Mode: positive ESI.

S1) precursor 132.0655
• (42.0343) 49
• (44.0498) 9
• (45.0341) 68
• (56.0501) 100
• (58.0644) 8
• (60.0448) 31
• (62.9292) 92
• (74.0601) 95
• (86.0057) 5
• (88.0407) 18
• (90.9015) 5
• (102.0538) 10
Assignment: Likely formula C5H9NO3 ([M+H]+, ion C5H10NO3+). Retention 3501 s.
Peaks:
102.0538: C4H8NO2+
74.0601: C3H8NO+
60.0448: C2H6NO+
58.0644: C3H8N+
56.0501: C3H6N+
45.0341: C2H5O+
44.0498: C2H6N+
42.0343: C2H4N+

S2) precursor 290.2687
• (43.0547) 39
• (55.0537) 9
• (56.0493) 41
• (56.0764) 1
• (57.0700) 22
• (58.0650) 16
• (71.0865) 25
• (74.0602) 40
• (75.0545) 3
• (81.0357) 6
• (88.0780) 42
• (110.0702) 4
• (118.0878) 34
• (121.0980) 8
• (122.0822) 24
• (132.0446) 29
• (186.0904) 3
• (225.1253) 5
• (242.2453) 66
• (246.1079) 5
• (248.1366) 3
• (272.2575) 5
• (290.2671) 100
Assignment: Best ion formula, uncertain: C16H36NO3+. Retention 3487 s.

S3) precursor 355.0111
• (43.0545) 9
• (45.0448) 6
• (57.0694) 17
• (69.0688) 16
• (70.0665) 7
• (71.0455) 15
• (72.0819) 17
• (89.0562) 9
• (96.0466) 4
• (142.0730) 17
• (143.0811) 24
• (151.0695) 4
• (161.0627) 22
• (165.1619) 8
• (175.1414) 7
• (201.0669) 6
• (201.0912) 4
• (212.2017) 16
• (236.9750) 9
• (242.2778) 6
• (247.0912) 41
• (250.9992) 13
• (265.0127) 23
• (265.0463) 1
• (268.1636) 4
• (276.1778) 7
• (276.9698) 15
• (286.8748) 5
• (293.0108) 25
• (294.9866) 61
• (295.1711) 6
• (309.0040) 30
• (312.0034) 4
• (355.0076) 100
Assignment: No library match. No formula scored well. Mass differences fit CH2O2 to 309.0040. Small ions: 143.0811 C6H11N2O2+, 69.0688 C5H9+, 57.0694 C4H9+, 43.0545 C3H7+. Retention 3491 s.

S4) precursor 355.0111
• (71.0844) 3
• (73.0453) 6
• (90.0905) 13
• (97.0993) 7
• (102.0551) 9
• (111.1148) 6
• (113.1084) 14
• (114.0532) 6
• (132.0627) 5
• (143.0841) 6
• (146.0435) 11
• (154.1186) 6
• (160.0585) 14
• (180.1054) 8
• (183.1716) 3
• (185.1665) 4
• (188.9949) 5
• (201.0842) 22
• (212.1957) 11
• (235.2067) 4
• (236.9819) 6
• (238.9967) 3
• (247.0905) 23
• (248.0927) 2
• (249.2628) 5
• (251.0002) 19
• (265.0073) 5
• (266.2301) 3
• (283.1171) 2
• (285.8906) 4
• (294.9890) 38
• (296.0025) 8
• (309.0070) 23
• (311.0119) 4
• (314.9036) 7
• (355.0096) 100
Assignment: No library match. No formula scored well. Mass differences fit C2H4O2 to 294.9890. Small ions: 102.0551 C4H8NO2+, 90.0905 C4H12NO+, 71.0844 C5H11+. Retention 3522 s.

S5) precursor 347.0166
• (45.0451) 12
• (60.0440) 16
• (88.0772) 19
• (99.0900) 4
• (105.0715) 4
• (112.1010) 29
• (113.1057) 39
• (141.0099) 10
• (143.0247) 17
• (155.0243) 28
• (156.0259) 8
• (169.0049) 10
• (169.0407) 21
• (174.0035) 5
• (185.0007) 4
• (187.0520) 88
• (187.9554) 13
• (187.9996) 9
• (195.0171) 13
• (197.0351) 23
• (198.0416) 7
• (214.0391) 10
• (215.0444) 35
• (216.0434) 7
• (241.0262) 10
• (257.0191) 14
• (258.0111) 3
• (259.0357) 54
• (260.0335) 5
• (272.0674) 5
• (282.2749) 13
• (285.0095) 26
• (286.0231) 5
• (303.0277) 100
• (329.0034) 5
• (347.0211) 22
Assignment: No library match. No formula scored well. Mass differences fit CO2 to 303.0277. Small ions: 60.0440 C2H6NO+. Retention 3513 s.

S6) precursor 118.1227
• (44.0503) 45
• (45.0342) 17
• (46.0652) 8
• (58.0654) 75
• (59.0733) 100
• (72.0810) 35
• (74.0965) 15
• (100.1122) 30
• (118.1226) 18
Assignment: Likely N,N-Diethylethanolamine, CCN(CC)CCO (C6H15NO, [M+H]+). Class: Organonitrogen compounds. Retention 3506 s.
Candidates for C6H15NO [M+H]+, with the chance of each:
N,N-Diethylethanolamine, CCN(CC)CCO, p=80%
other, p=20%
Peaks:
118.1226: precursor
100.1122: C6H14N+
74.0965: C4H12N+
72.0810: C4H10N+
58.0654: C3H8N+
46.0652: C2H8N+
45.0342: C2H5O+
44.0503: C2H6N+

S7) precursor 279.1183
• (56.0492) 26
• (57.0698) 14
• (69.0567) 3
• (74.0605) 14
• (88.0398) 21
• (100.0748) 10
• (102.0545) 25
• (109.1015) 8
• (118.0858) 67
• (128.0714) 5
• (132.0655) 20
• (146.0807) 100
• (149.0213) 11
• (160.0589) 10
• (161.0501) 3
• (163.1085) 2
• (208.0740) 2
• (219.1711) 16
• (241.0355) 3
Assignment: Likely Hydroxyethylethylenediaminetriacetic acid, O=C(O)CN(CCO)CCN(CC(=O)O)CC(=O)O (C10H18N2O7, [M+H]+). Class: Carboxylic acids and derivatives. Retention 3514 s.
Candidates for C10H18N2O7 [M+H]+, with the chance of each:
Hydroxyethylethylenediaminetriacetic acid, O=C(O)CN(CCO)CCN(CC(=O)O)CC(=O)O, p=77%
other, p=23%
Peaks:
146.0807: C6H12NO3+ from *CCN(CCO)CC(=O)O
132.0655: C5H10NO3+ from *CN(CCO)CC(=O)O
128.0714: C6H10NO2+
118.0858: C5H12NO2+
109.1015: C8H13+
102.0545: C4H8NO2+
100.0748: C5H10NO+
88.0398: C3H6NO2+
74.0605: C3H8NO+
57.0698: C4H9+
56.0492: C3H6N+

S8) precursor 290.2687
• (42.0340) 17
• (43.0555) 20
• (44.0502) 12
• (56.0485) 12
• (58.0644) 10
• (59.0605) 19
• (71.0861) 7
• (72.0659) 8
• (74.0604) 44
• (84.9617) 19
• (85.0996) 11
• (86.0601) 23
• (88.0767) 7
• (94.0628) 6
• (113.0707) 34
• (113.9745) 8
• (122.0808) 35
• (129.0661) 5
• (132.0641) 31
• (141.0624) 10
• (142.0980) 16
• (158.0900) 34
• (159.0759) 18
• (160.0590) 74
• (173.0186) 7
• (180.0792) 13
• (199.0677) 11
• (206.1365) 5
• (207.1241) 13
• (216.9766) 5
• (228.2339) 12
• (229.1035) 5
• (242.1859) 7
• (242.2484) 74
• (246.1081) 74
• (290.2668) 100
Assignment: Best ion formula, uncertain: C16H36NO3+. This scan alone may not settle the call. Retention 3521 s.

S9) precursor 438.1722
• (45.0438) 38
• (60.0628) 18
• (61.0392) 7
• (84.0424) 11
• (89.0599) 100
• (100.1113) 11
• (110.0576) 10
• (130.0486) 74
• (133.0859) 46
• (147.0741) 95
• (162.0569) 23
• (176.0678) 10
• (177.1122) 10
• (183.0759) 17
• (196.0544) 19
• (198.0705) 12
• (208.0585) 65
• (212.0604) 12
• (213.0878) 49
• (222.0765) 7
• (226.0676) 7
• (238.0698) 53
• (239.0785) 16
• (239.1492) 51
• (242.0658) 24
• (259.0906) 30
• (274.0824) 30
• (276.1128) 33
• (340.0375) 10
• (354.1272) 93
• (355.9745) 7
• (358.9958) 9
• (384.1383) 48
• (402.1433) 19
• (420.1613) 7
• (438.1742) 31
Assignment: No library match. No formula scored well. Mass differences fit 3 H2O to 384.1383. Small ions: 100.1113 C6H14N+, 89.0599 C4H9O2+. Retention 3528 s.

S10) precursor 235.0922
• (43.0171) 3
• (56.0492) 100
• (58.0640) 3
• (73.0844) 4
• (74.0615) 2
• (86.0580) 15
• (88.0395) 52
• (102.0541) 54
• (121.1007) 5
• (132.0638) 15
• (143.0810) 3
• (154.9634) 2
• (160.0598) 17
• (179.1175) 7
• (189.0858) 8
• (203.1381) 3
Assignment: Tentatively Ethylenediaminetriacetic acid, O=C(O)CNCCN(CC(=O)O)CC(=O)O or a related isomer (C8H14N2O6, [M+H]+). Class: Carboxylic acids and derivatives. Retention 3510 s.
Candidates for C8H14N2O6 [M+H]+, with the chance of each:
Ethylenediaminetriacetic acid, O=C(O)CNCCN(CC(=O)O)CC(=O)O, p=40%
other, p=60%
Peaks:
189.0858: C7H13N2O4+
160.0598: C6H10NO4+
102.0541: C4H8NO2+
88.0395: C3H6NO2+
56.0492: C3H6N+

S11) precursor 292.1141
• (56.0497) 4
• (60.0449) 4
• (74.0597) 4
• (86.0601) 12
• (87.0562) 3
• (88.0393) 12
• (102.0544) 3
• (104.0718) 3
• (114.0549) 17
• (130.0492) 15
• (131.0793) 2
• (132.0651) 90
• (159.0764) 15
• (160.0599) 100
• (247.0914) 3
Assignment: [M+H]+ of C10H17N3O7; best candidate, uncertain: NC(=O)CN(CCN(CC(=O)O)CC(=O)O)CC(=O)O. Class: Carboxylic acids and derivatives. Retention 3500 s.
Candidates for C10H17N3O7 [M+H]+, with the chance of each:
NC(=O)CN(CCN(CC(=O)O)CC(=O)O)CC(=O)O, p=69%
other, p=31%
Peaks:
160.0599: C6H10NO4+
159.0764: C6H11N2O3+
132.0651: C5H10NO3+
130.0492: C5H8NO3+
114.0549: C5H8NO2+
88.0393: C3H6NO2+
86.0601: C4H8NO+
74.0597: C3H8NO+
60.0449: C2H6NO+
56.0497: C3H6N+

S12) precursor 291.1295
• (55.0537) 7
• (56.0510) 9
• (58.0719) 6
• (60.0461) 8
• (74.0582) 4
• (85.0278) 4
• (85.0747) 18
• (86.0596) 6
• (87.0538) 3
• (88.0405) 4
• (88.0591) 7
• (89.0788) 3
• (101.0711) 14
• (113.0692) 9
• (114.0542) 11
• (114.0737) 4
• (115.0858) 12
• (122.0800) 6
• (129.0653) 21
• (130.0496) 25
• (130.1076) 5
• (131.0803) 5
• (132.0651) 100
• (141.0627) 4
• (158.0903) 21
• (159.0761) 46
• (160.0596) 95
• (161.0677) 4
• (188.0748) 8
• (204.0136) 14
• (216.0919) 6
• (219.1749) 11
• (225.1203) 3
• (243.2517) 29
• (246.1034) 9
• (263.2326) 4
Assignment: Tentatively NC(=O)CN(CCN(CC(=O)O)CC(=O)O)CC(N)=O or a related isomer (C10H18N4O6, [M+H]+). Class: Carboxylic acids and derivatives. Retention 3520 s.
Candidates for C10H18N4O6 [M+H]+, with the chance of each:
NC(=O)CN(CCN(CC(=O)O)CC(=O)O)CC(N)=O, p=49%
NC(=O)CN(CCN(CC(N)=O)CC(=O)O)CC(=O)O, p=15%
NC(=O)CN(CCN(CNC=O)CC(=O)O)COC=O, p=4%
other, p=32%
Peaks:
160.0596: C6H10NO4+
159.0761: C6H11N2O3+
132.0651: C5H10NO3+
131.0803: C5H11N2O2+
130.0496: C5H8NO3+
129.0653: C5H9N2O2+
115.0858: C5H11N2O+
114.0542: C5H8NO2+
101.0711: C4H9N2O+
86.0596: C4H8NO+
85.0278: C4H5O2+
55.0537: C4H7+

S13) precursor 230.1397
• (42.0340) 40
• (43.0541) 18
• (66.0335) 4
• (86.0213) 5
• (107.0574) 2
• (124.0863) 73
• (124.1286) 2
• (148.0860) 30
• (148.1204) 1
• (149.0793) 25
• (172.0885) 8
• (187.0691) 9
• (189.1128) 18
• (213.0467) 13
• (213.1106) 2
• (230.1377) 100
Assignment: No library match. Tentative formulas, best first: C12H16N5+ (57% of fragment height). If C12H16N5+: main product ions: 189.1128 C10H13N4+, 148.0860 C8H10N3+, 124.0863 C6H10N3+, 66.0335 C4H4N+, 43.0541 C3H7+, 42.0340 C2H4N+. Retention 3522 s.

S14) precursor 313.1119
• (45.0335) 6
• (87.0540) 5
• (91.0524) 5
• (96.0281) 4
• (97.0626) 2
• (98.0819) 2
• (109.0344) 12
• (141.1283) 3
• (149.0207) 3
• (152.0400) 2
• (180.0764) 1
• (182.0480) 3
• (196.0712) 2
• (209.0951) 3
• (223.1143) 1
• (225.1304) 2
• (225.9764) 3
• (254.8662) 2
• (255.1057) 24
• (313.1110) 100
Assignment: [M+Na]+ of C10H18N4O6; best candidate, uncertain: NC(=O)CN(CCN(CC(N)=O)CC(=O)O)CC(=O)O. Retention 3489 s.
Candidates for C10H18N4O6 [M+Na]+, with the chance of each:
NC(=O)CN(CCN(CC(N)=O)CC(=O)O)CC(=O)O, p=56%
other, p=44%
Peaks:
313.1110: precursor
255.1057: C8H16N4NaO4+
225.1304: C8H18N4NaO2+
196.0712: C8H10N3O3+
180.0764: C8H10N3O2+
149.0207: C6H6NaO3+
97.0626: C4H10NaO+
96.0281: CH6NO4+
45.0335: C2H5O+

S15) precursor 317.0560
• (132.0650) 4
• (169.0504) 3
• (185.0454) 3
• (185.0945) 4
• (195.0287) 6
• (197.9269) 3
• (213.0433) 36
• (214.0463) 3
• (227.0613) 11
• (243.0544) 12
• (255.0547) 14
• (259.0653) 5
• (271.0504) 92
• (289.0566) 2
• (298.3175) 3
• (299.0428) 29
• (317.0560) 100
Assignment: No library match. Tentative formulas, best first: C9H19O8P2+ (71% of fragment height); C10H13N4O6S+ (75% of fragment height). Top candidate: [M+H]+ of C9H18O8P2. If C9H19O8P2+: assigned ions: 299.0428 C9H17O7P2+, 271.0504 C8H17O6P2+, 255.0547 C8H17O5P2+, 243.0544 C7H17O5P2+, 213.0433 C6H15O4P2+, 195.0287 C9H7O5+, 185.0945 C6H18O4P+. Mass differences fit CH2O2 to 271.0504, C2H2O3 to 243.0544. Retention 3504 s.

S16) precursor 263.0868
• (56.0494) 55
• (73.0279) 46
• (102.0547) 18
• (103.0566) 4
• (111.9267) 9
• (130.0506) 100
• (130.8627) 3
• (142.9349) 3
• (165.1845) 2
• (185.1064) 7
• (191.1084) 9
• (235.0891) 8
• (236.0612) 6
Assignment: Likely formula C9H14N2O7 ([M+H]+, ion C9H15N2O7+). Class: Carboxylic acids and derivatives. This scan alone may not settle the call. Retention 3518 s.
Candidates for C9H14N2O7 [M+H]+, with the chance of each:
O=CN(CCN(CC(=O)O)CC(=O)O)CC(=O)O (in silico), p=17%
other, p=83%
Peaks:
130.0506: C5H8NO3+
102.0547: C4H8NO2+
73.0279: C3H5O2+
56.0494: C3H6N+

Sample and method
Sample origin: Homo sapiens
Mass spectrometer: 6545 Q-TOF LC/MS
Run details: dose: 8 uL injection
Study: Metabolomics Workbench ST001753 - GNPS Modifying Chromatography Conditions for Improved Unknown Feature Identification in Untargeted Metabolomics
